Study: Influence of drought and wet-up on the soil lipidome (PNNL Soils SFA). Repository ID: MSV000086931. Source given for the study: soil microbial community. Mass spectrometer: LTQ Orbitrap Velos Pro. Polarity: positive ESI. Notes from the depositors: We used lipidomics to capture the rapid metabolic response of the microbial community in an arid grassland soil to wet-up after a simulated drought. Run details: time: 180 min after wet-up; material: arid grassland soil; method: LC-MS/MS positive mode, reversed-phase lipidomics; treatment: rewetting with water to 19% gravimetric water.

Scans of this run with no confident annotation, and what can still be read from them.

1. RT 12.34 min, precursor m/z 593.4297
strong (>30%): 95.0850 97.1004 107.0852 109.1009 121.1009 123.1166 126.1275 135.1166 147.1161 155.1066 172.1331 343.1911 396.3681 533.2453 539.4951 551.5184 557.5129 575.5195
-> Small ions: 172.1331 C9H18NO2+, 155.1066 C9H15O2+, 147.1161 C11H15+, 135.1166 C10H15+, 126.1275 C8H16N+, 123.1166 C9H15+, 121.1009 C9H13+, 109.1009 C8H13+, 107.0852 C8H11+, 97.1004 C7H13+, 95.0850 C7H11+. No formula scored well. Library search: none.

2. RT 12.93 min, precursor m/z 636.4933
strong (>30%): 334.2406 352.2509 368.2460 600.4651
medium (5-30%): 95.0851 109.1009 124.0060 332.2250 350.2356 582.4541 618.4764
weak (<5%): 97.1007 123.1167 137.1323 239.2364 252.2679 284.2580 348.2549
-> Small ions: 109.1009 C8H13+, 95.0851 C7H11+. No formula scored well. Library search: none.

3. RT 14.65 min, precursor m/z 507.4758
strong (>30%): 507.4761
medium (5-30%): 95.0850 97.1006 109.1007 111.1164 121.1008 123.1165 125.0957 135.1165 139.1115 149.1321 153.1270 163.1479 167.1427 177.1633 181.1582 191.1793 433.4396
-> Formula candidates: C33H63O3+, score 0.87. If C33H63O3+: assigned ions: 433.4396 C30H57O+, 191.1793 C14H23+, 181.1582 C12H21O+, 177.1633 C13H21+, 167.1427 C11H19O+, 163.1479 C12H19+, 153.1270 C10H17O+, 149.1321 C11H17+, 139.1115 C9H15O+, 135.1165 C10H15+, 125.0957 C8H13O+, 123.1165 C9H15+, 121.1008 C9H13+, 111.1164 C8H15+, 109.1007 C8H13+, 97.1006 C7H13+, 95.0850 C7H11+. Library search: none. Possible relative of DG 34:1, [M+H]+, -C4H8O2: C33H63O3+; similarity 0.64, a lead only.

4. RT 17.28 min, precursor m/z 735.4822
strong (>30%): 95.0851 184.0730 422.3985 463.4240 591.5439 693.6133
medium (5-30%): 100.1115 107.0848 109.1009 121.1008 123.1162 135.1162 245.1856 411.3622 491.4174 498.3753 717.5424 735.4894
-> Small ions: 135.1162 C10H15+, 123.1162 C9H15+, 121.1008 C9H13+, 109.1009 C8H13+, 107.0848 C8H11+, 100.1115 C6H14N+, 95.0851 C7H11+. No formula scored well. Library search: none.

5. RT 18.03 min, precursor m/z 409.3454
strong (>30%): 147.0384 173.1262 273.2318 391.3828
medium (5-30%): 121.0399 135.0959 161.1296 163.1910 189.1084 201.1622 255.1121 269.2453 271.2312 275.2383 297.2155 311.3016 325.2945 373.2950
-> The ion is C29H45O+. This scan alone may not settle the call. Some main peaks are unassigned, so the spectrum may be mixed.

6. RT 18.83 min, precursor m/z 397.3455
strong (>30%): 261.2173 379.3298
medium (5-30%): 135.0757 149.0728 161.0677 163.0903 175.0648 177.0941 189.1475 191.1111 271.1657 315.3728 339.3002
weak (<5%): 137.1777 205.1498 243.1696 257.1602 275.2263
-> Tentative composition C28H45O+. Some main peaks are unassigned, so the spectrum may be mixed.

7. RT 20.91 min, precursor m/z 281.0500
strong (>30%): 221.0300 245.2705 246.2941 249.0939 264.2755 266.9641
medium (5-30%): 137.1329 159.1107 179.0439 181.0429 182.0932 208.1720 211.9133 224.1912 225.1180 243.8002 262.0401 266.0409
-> Precursor loses C2H4O2 to 221.0300. No formula scored well. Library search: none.

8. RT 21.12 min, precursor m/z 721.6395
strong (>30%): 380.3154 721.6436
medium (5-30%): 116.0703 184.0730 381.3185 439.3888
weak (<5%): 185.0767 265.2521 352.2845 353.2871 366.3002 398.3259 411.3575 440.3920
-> Small ions: 116.0703 C5H10NO2+. Formula candidates: C44H85N2O5+, score 0.08. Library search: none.

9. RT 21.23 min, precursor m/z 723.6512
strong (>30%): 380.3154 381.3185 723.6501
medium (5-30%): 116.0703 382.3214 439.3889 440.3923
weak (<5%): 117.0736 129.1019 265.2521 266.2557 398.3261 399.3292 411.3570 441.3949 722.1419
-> Small ions: 129.1019 C6H13N2O+, 116.0703 C5H10NO2+. No formula scored well. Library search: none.

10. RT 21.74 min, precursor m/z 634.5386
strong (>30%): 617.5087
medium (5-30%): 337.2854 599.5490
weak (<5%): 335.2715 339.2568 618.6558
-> Likely inorganic or metal-containing ion. (p = 0.65)

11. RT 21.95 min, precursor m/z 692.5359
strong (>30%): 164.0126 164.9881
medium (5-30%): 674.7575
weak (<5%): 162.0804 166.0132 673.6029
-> Formula candidates: C41H75NO5P+, score 0.20. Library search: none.

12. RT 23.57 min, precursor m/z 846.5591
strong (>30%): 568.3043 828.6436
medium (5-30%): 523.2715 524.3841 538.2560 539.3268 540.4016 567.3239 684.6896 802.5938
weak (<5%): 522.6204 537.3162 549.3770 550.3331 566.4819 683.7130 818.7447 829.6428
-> Tentative composition C53H73N4O5+. The selected precursor is its M+1 isotope peak.

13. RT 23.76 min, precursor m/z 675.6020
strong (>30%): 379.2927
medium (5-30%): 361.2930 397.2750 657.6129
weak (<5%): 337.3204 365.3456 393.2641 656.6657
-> Formula candidates: C42H79N2O4+, score 0.20. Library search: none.

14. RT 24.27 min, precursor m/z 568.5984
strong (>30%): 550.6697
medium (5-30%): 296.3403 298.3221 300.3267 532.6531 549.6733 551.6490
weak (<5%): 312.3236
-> Likely inorganic or metal-containing ion. (p = 0.80)

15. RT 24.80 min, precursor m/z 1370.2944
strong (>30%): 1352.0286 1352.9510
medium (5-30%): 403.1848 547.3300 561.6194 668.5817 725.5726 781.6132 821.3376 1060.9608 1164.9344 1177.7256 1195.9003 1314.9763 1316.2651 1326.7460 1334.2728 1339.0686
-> Precursor loses 2 H2O to 1334.2728, 3 H2O to 1316.2651. No formula scored well. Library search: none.

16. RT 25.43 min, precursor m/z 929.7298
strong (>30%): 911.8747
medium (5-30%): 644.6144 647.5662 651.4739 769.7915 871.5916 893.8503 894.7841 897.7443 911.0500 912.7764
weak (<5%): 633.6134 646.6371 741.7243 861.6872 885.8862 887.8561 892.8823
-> Tentative composition C59H97N2O6+. Another ion of the same compound would help confirm this.

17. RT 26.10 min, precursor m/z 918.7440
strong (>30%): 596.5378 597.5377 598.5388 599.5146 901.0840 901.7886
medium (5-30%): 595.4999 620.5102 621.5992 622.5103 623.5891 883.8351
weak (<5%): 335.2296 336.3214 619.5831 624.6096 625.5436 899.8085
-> Tentative composition C59H98NO6+. The selected precursor is its M+2 isotope peak.

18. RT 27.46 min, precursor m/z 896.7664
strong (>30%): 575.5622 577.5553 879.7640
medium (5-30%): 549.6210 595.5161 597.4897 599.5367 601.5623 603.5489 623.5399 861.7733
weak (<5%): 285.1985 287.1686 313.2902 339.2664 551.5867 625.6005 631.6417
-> Tentative composition C57H102NO6+. Class: Glycerolipids. (p = 0.83).
Fragment ions: m/z 577.5553 C38H73O3+; m/z 599.5367 C40H71O3+; m/z 603.5489 C43H71O+; m/z 623.5399 C42H71O3+; m/z 879.7640 C57H101NO5+•

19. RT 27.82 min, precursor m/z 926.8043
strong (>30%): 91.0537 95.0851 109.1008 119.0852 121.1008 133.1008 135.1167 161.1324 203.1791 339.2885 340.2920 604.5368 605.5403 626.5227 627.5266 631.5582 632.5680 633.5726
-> Tentative composition C59H106NO6+. The selected precursor is its M+2 isotope peak. (p = 0.80)

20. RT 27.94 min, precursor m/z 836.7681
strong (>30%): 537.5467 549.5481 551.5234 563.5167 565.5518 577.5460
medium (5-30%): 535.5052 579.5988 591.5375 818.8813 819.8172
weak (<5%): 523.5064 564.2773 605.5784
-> Tentative composition C52H102NO6+. (p = 0.62).
Fragment ions: m/z 523.5064 C34H67O3+; m/z 535.5052 C35H67O3+; m/z 565.5518 C37H73O3+

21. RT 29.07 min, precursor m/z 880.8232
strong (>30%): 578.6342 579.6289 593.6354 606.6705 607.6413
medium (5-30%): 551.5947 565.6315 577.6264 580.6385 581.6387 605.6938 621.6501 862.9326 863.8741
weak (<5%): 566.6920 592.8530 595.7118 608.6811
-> Tentative composition C55H108NO6+. The selected precursor is its M+2 isotope peak.

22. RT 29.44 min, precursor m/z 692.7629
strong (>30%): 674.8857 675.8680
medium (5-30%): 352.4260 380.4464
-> Likely inorganic or metal-containing ion. (p = 0.80)

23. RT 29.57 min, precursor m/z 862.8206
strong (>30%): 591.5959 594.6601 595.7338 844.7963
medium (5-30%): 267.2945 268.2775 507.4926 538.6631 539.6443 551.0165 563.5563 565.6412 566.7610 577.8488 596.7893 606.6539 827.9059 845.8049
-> Tentative composition C55H108NO5+. This scan alone may not settle the call.

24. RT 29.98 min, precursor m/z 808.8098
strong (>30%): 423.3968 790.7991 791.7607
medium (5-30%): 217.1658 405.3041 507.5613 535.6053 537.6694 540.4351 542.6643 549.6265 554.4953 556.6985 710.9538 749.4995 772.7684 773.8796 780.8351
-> Likely the lipid Cer 52:0;O3 (C52H105NO4, [M+H]+). (p = 0.74).
Fragment ions: m/z 423.3968 C31H51+; m/z 790.7991 C52H104NO3+ (H2O lost)

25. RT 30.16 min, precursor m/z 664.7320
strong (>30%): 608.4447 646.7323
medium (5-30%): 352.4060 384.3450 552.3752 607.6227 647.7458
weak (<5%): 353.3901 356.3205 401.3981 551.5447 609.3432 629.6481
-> Likely inorganic or metal-containing ion. This scan alone may not settle the call. (p = 0.76)

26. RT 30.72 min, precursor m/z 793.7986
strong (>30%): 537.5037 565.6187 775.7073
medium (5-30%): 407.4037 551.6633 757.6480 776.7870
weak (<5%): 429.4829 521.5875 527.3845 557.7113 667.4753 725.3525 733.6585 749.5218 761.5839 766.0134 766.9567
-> Tentative composition C52H105O4+. This scan alone may not settle the call.

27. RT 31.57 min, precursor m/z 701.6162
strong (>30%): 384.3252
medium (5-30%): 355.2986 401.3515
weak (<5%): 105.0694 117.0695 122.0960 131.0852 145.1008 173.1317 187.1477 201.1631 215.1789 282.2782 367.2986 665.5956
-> [M+H]+ of C44H80N2O4; a weak lead is CCCCCCC(O)CCCCCCCCCCC(=O)NCc1cccc(CNC(=O)CCCCCCCCCCC(O)CCCCCC)c1 or something close to it. Class: Fatty Acyls. (p = 0.54).
Fragment ions: m/z 105.0694 C8H9+; m/z 131.0852 C10H11+; m/z 355.2986 C25H39O+; m/z 367.2986 C26H39O+; m/z 384.3252 C26H42NO+; m/z 401.3515 C26H45N2O+
Candidates for C44H80N2O4 [M+H]+, with the chance of each: CCCCCCC(O)CCCCCCCCCCC(=O)NCc1cccc(CNC(=O)CCCCCCCCCCC(O)CCCCCC)c1: 54%; not listed: 46%
